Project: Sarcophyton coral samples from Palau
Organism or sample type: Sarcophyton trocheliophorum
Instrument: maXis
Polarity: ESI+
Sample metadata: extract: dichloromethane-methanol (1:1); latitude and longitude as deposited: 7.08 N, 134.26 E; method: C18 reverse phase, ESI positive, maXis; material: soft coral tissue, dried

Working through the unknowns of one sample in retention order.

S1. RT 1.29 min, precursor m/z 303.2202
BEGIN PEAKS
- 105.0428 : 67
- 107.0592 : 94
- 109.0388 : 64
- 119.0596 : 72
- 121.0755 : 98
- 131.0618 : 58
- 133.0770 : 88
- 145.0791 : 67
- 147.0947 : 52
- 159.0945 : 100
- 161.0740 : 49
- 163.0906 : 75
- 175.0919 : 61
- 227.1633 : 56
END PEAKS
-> Unassigned.

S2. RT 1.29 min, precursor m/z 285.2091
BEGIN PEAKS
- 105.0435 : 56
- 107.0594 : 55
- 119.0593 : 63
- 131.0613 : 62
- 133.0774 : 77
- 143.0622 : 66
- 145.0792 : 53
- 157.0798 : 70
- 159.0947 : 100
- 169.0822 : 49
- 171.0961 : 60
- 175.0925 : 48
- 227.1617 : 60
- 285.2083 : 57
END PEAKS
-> Unassigned.

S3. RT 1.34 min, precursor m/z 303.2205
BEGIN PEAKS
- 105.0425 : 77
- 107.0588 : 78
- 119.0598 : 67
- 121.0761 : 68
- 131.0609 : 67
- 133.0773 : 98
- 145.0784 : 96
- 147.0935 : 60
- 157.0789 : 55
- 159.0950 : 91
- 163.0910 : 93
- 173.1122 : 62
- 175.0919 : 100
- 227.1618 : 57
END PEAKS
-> Not annotated.

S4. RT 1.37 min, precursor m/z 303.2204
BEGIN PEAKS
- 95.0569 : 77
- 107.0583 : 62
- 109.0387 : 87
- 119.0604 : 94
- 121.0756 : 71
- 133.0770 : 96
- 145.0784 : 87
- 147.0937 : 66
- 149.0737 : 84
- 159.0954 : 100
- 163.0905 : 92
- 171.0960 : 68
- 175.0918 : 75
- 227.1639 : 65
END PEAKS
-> No confident match or formula.

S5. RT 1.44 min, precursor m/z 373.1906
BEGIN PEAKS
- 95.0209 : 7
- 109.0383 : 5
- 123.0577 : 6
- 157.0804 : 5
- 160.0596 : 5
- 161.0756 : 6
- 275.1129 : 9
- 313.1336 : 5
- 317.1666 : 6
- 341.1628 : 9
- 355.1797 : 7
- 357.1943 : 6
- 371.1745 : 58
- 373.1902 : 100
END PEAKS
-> Mass differences fit H2O to 355.1797, CH4O to 341.1628.

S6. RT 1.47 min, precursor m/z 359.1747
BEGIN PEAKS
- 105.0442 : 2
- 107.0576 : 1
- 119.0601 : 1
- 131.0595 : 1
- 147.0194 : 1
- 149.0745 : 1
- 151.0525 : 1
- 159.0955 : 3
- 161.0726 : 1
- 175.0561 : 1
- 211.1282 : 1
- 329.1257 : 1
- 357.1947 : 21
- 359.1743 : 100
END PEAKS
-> Fragments with one fitting formula: 119.0601 C7H7N2+, 105.0442 C6H5N2+.

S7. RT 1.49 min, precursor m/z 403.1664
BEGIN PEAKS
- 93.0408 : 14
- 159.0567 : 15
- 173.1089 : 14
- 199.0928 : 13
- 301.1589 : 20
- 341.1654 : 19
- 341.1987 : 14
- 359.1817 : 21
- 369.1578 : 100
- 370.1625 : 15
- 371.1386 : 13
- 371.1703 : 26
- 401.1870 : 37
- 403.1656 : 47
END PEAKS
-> Mass differences fit CH4O to 371.1386.

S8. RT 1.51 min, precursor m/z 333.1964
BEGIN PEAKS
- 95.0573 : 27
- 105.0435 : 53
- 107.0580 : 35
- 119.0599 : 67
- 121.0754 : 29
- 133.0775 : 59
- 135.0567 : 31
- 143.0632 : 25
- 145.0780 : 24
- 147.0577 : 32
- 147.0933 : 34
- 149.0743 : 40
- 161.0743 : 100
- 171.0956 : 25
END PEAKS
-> Fragments with one fitting formula: 119.0599 C7H7N2+.

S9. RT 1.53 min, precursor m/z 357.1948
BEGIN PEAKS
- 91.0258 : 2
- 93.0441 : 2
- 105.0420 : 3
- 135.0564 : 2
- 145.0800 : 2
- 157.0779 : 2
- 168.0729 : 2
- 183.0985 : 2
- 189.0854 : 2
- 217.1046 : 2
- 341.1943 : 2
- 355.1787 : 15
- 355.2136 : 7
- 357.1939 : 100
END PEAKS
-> Fragments with one fitting formula: 93.0441 C5H5N2+.

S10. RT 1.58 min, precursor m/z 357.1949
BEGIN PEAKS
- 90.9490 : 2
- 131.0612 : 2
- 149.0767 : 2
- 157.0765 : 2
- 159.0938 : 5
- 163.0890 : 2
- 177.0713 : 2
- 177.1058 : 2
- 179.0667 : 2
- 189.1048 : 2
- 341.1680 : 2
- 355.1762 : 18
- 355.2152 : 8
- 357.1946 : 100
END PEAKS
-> Unknown.

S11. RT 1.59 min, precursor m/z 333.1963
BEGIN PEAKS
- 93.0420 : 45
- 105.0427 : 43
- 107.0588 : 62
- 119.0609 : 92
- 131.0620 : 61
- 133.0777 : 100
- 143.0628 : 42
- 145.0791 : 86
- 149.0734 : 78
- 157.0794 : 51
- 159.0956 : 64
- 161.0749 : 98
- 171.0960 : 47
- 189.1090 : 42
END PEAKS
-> Fragments with one fitting formula: 119.0609 C7H7N2+.

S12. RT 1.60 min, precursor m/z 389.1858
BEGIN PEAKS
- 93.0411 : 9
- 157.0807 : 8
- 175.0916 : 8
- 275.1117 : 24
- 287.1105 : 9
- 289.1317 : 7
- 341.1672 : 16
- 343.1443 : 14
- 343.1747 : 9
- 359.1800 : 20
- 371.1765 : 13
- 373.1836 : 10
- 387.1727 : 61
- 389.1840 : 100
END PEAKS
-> Best ion formula, uncertain: C19H26ClN6O+. A better scan would help confirm this.

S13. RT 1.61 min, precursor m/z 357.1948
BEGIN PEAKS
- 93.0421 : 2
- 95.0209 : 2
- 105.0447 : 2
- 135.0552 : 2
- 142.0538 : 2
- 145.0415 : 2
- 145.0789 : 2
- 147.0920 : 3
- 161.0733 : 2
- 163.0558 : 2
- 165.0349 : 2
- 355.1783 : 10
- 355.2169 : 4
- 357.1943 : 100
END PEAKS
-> Fragments with one fitting formula: 105.0447 C6H5N2+.

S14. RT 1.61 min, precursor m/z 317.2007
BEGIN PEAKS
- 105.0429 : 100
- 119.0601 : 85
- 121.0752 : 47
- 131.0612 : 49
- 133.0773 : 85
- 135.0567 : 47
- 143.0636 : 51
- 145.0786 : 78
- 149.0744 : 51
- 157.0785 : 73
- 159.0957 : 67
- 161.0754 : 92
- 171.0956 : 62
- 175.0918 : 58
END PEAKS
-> Fragments with one fitting formula: 119.0601 C7H7N2+.

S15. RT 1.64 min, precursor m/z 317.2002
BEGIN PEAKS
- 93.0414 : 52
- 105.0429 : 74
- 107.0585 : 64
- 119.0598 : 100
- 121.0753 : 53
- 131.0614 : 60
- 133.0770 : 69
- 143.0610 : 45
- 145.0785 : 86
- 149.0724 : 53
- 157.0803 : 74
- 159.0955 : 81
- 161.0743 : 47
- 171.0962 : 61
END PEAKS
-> Fragments with one fitting formula: 119.0598 C7H7N2+.

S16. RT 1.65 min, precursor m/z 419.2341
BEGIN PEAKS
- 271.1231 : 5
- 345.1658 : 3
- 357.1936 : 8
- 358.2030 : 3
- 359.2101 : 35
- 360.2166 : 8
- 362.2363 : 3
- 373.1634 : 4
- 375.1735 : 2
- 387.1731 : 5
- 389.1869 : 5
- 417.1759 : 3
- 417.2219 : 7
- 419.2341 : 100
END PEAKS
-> Unknown.

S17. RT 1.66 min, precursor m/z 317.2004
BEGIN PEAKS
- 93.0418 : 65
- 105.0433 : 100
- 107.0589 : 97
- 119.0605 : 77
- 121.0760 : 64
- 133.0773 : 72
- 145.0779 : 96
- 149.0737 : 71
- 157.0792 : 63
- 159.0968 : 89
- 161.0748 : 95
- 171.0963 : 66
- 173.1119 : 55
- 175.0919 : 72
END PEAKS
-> Fragments with one fitting formula: 119.0605 C7H7N2+.

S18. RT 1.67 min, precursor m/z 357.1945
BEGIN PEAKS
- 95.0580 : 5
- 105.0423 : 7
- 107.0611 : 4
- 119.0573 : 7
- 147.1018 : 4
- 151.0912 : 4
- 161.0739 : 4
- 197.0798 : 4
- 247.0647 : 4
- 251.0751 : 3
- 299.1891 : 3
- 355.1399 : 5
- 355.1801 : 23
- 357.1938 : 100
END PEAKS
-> Unassigned.

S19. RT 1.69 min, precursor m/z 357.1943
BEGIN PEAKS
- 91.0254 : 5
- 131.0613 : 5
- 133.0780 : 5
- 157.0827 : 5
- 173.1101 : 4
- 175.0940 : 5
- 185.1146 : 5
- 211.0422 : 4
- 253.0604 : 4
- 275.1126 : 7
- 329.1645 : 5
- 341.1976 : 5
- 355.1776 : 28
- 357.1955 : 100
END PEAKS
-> Ranked ion formulas (unconfirmed): C17H30N2O4P+ (score 0.28, explains 22%).

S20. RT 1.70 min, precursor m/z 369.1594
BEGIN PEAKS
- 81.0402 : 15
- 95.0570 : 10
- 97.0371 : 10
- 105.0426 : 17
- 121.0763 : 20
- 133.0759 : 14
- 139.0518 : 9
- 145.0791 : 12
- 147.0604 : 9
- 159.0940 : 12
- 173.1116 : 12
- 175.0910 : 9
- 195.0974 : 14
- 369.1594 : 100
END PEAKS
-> No annotation.

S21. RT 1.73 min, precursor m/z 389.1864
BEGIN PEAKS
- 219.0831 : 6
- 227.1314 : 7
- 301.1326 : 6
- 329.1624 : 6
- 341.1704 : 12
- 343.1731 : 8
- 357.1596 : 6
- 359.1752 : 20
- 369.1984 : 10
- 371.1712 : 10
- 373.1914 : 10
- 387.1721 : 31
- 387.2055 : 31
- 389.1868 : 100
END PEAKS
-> Best ion formula, uncertain: C19H26ClN6O+. A better scan would help confirm this.

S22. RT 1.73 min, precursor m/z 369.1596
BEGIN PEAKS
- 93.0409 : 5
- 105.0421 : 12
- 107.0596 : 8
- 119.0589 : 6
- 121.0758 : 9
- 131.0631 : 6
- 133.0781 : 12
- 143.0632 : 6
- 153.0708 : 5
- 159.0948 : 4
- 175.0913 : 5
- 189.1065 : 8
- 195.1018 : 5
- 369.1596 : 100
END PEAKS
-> Not annotated.

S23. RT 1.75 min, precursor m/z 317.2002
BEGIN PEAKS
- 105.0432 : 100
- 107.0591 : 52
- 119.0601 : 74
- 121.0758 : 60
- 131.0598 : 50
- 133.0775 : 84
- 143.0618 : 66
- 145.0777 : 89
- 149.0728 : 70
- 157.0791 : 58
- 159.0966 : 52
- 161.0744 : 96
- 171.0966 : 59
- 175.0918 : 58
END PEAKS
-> Fragments with one fitting formula: 119.0601 C7H7N2+.

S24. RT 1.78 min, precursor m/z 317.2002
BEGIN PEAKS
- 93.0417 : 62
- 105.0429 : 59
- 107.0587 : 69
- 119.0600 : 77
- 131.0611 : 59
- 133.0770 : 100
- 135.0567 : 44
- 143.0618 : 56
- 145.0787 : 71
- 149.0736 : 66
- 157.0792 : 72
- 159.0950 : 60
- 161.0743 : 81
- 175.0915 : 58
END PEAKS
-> Fragments with one fitting formula: 119.0600 C7H7N2+.

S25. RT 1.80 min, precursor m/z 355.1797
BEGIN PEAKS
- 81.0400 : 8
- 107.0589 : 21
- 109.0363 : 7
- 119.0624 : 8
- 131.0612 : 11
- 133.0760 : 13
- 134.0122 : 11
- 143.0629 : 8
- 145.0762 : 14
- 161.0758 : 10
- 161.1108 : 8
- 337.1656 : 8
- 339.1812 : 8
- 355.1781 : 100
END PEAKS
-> Unknown.

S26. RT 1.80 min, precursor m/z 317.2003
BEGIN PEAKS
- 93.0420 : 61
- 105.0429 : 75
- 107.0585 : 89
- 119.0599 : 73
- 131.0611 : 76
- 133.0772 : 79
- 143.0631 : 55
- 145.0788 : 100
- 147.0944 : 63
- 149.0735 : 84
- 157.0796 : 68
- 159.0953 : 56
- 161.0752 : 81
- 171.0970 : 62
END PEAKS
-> Fragments with one fitting formula: 119.0599 C7H7N2+.

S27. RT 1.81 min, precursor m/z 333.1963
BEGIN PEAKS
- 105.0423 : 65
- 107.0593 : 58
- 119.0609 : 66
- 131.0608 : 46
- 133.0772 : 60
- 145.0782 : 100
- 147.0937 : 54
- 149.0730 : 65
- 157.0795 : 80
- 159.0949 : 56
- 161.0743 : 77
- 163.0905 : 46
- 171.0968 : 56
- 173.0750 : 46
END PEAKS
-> Fragments with one fitting formula: 119.0609 C7H7N2+.

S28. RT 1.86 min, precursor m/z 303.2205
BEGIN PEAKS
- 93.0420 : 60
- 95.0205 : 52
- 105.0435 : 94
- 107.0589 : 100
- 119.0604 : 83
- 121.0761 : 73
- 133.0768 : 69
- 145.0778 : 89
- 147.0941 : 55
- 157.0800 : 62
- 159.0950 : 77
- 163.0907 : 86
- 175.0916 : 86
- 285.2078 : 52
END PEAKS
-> No annotation.

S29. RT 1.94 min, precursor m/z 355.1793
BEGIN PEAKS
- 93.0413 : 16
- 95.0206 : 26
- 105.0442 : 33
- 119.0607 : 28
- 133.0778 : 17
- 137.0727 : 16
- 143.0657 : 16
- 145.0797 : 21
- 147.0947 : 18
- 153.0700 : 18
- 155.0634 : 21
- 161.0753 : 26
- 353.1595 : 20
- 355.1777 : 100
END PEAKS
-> Fragments with one fitting formula: 119.0607 C7H7N2+, 105.0442 C6H5N2+.
